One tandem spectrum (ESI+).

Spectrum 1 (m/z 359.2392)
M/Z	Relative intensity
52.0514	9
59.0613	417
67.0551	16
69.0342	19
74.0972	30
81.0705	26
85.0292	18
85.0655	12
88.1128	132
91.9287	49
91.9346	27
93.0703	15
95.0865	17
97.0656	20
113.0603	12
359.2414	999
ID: Ion formula C17H36NaO6+; adduct and structure open. This ion alone may not settle the call. RT = 2.0 min

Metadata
Source: Homo sapiens
Instrument: Q-Exactive
Study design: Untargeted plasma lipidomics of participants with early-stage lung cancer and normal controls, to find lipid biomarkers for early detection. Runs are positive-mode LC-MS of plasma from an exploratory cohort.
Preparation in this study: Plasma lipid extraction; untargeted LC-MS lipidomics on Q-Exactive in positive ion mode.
Clinical group: normal control
Material: plasma
Method: positive mode LC-MS, Q-Exactive
Project: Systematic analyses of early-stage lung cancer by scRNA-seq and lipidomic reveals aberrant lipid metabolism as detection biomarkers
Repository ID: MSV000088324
